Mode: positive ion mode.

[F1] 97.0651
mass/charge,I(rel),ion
53.0393,4,C4H5+
55.0187,11,C3H3O+
55.0550,84,C4H7+
55.9352,27,
55.9460,7,
56.9431,5,
56.9656,16,
67.0550,4,C5H7+
69.0342,4,C4H5O+
69.0454,9,
69.0706,19,C5H9+
79.0549,14,C6H7+
97.0652,100,precursor
Assignment: Ion formula probably C6H9O+. RT = 715 s

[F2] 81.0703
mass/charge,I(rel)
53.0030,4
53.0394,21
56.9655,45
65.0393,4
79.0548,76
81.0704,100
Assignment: Precursor loses C2H4 to 53.0394. By mass alone: 79.0548 C6H7+. RT = 725 s

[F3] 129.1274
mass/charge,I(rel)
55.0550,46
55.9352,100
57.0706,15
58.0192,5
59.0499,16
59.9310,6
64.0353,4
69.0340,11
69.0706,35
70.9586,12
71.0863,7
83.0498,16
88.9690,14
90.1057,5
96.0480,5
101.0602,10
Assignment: Likely formula C8H16O ([M+H]+, ion C8H17O+). RT = 729 s

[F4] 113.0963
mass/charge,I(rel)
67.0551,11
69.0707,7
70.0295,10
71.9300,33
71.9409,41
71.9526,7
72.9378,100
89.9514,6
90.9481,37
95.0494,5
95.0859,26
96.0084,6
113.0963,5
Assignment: Ion formula probably C7H13O+. Much of the strong signal is not assigned to this ion. RT = 721 s

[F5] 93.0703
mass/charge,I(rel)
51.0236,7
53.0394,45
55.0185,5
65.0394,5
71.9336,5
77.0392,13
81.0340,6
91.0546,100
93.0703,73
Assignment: Ion formula C7H9+; adduct and structure open. RT = 722 s

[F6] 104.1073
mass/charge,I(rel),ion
58.0659,11,C3H8N+
60.0816,21,C3H10N+
60.9583,2,
62.9299,5,
78.9977,4,
97.0079,8,
104.1074,100,precursor
Assignment: [M]+ of C5H14NO; a weak lead is Choline, C[N+](C)(C)CCO or something close to it. RT = 722 s.
Ranked candidates for C5H14NO [M]+: Choline, C[N+](C)(C)CCO, p=46% | not listed, p=54%

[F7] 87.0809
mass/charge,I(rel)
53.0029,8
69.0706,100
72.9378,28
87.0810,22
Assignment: Precursor loses H2O to 69.0706. By mass alone: 69.0706 C5H9+. RT = 719 s

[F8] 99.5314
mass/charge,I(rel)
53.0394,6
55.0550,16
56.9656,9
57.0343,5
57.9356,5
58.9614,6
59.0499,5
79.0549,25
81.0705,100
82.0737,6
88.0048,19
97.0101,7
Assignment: Unknown. RT = 728 s

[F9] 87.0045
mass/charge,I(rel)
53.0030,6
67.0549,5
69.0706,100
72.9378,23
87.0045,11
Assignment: Unknown. RT = 721 s

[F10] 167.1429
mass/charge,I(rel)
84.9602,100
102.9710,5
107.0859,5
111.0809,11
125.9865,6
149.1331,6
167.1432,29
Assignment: Likely formula C11H18O ([M+H]+, ion C11H19O+). Much of the strong signal is not assigned to this ion. RT = 720 s

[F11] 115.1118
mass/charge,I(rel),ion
55.0550,100,C4H7+
55.9351,9,
57.0707,4,C4H9+
59.0499,58,C3H7O+
69.0705,10,C5H9+
72.9377,25,
73.0656,5,C4H9O+
73.9303,5,
73.9381,27,
74.9315,5,
74.9382,17,
90.9482,14,
91.9485,10,
92.9484,7,
97.1012,7,C7H13+
Assignment: Likely formula C7H14O ([M+H]+, ion C7H15O+). RT = 727 s.
Ranked candidates for C7H14O [M+H]+: 5-Methyl-2-hexanone, CC(=O)CCC(C)C, p=20% | Heptanal, CCCCCCC=O, p=9% | 4-methyl-2-hexanone, CCC(C)CC(C)=O, p=6% | 3-Heptanone, CCCCC(=O)CC, p=5% | 5-Methylhexan-3-one, CCC(=O)CC(C)C, p=3% | not listed, p=57%

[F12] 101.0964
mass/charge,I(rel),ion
55.0550,73,C4H7+
59.0499,9,C3H7O+
83.0861,100,C6H11+
101.0965,22,precursor
Assignment: Likely formula C6H12O ([M+H]+, ion C6H13O+). RT = 731 s

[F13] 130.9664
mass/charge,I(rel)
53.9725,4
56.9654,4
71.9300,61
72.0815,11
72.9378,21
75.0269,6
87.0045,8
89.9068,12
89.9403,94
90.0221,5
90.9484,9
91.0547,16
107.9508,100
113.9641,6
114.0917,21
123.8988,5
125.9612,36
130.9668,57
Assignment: Likely inorganic or metal-containing ion. RT = 723 s

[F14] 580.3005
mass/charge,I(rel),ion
86.0969,24,C5H12N+
104.1074,100,C5H14NO+
120.0445,11,C7H6NO+
146.9817,23,C2H5NaO4P+
184.0739,4,
397.1873,5,
397.2351,46,
521.2271,48,
Assignment: Likely formula C28H48NO8P ([M+Na]+, ion C28H48NNaO8P+). Class: Glycerophospholipids. RT = 733 s

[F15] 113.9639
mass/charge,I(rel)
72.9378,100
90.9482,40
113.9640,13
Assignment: Reads as iron adduct ion (FeC2H4NO+). RT = 721 s

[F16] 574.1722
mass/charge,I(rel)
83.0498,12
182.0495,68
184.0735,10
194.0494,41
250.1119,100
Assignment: By mass alone: 83.0498 C5H7O+. Tentative formulas, best first: C26H35NNaO8P2+ (score 0.17, explains 86%). RT = 723 s

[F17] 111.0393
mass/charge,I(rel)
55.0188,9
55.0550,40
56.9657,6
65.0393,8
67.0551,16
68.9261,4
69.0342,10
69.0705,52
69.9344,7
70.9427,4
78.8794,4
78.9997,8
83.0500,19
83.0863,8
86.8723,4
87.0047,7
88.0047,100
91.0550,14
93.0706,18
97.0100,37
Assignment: Unassigned. RT = 730 s

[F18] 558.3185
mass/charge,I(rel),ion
60.0817,5,C3H10N+
86.0970,15,C5H12N+
104.1073,80,C5H14NO+
184.0733,100,C5H15NO4P+
Assignment: Tentatively the lipid LPC 20:5;O (C28H48NO8P, [M+H]+). RT = 728 s

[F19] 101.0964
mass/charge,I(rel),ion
55.0550,76,C4H7+
59.0499,11,C3H7O+
83.0861,100,C6H11+
101.0964,21,precursor
Assignment: Likely formula C6H12O ([M+H]+, ion C6H13O+). RT = 710 s

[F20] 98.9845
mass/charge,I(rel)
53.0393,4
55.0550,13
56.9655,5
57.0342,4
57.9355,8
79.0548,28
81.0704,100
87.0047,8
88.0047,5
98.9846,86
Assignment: Unknown. RT = 730 s

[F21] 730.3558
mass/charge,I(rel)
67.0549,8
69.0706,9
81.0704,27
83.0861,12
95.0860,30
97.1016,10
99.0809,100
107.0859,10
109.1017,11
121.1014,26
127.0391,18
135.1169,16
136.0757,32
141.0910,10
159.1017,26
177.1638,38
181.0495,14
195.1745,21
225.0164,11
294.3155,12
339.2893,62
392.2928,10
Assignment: By mass alone: 159.1017 C8H15O3+, 136.0757 C8H10NO+, 135.1169 C10H15+, 127.0391 C6H7O3+, 121.1014 C9H13+, 109.1017 C8H13+, 107.0859 C8H11+, 99.0809 C6H11O+, 97.1016 C7H13+, 95.0860 C7H11+, 83.0861 C6H11+, 81.0704 C6H9+, 69.0706 C5H9+, 67.0549 C5H7+. Possible markers: 136.0757 (tyrosine immonium). RT = 719 s

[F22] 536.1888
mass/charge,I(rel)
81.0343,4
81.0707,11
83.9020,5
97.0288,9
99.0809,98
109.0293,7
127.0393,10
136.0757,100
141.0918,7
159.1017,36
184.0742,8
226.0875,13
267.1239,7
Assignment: Tentative formulas, best first: C27H31NNaO9+ (score 0.56, explains 83%); C22H35NO12P+ (score 0.42, explains 87%). The first would be C27H31NO9 as [M+Na]+. Assuming C27H31NNaO9+: fragment formulas: 267.1239 C14H19O5+, 226.0875 C14H12NO2+, 184.0742 C10H11NNaO+, 159.1017 C8H15O3+, 141.0918 C8H13O2+, 136.0757 C8H10NO+, 127.0393 C6H7O3+, 109.0293 C6H5O2+, 99.0809 C6H11O+, 97.0288 C5H5O2+, 81.0707 C6H9+, 81.0343 C5H5O+. RT = 719 s

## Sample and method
Species: Caenorhabditis elegans
Mass spectrometer: Q Exactive HF
Preparation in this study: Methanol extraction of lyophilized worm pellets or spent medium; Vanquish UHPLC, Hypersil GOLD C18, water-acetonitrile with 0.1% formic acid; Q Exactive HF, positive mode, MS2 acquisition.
This injection: material: worm body (endo-metabolome); genotype: wild type (N2); method: MS2 acquisition: top5
Data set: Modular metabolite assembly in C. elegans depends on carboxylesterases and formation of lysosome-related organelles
